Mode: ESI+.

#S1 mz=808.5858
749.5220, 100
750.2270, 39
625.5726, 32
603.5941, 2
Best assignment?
Best ion formula, uncertain: C44H84NNaO8P+. Much of the strong signal is not assigned to this ion. RT = 20.8 min

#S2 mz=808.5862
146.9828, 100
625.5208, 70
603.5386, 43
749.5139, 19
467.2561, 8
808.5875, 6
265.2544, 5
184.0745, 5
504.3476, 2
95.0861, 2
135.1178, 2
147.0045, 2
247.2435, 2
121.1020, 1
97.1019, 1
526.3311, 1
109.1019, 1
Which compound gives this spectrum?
Tentatively the lipid PC 36:2 (C44H84NO8P, [M+Na]+). This scan alone may not settle the call. RT = 20.9 min.
Assigned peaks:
  146.9828 = C2H5NaO4P+
  265.2544 = C18H33O+
  467.2561 = C23H41NaO6P+
  603.5386 = C39H71O4+
  749.5139 = C41H75NaO8P+
  808.5875 = C44H84NNaO8P+ (precursor)

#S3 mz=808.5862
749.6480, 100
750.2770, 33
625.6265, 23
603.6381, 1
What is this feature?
Best ion formula, uncertain: C44H84NNaO8P+. This scan alone may not settle the call. Much of the strong signal is not assigned to this ion. RT = 20.9 min

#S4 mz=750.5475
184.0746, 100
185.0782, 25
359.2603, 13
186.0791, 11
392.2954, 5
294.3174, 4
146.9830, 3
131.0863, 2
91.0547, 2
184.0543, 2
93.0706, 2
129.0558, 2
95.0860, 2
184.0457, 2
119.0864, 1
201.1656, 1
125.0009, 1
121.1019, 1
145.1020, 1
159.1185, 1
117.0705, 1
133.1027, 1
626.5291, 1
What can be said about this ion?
Best ion formula, uncertain: C43H77NO7P+. RT = 21.0 min.
Assigned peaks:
  184.0746 = C5H15NO4P+
  294.3174 = C20H40N+
  359.2603 = C23H35O3+
  392.2954 = C20H43NO4P+

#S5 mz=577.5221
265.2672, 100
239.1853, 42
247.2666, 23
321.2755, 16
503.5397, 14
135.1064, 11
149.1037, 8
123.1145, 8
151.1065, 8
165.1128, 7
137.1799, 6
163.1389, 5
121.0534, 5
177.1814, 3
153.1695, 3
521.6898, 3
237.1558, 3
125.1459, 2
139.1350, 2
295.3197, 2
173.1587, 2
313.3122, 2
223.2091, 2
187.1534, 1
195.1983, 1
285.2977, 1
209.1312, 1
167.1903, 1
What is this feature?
Ion formula C37H69O4+; adduct and structure open. This scan alone may not settle the call. Much of the strong signal is not assigned to this ion. RT = 21.0 min

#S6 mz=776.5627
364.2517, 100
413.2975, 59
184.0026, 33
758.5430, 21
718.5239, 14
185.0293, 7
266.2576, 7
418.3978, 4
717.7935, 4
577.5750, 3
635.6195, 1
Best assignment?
Best ion formula, uncertain: C45H79NO7P+. This scan alone may not settle the call. RT = 21.0 min

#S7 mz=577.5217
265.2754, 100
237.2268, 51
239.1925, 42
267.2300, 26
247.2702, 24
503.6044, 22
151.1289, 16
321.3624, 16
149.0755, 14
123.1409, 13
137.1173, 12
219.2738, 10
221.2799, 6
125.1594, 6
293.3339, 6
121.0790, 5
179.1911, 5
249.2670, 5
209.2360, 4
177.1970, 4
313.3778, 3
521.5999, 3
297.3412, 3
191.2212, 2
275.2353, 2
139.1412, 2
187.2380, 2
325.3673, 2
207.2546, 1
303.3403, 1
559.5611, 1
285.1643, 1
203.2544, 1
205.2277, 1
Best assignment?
Best ion formula, uncertain: C37H69O4+. This scan alone may not settle the call. Much of the strong signal is not assigned to this ion. RT = 21.2 min

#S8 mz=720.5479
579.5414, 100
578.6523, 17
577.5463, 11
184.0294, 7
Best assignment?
Best ion formula, uncertain: C39H77NO8P+. What was isolated is the M+2 isotope of that ion. RT = 21.2 min

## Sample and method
Source: Homo sapiens
Mass spectrometer: LTQ Orbitrap Velos
Material: cells
Strain: HEK293T
Time: 48 h
Treatment: viral protein N plasmid
Title: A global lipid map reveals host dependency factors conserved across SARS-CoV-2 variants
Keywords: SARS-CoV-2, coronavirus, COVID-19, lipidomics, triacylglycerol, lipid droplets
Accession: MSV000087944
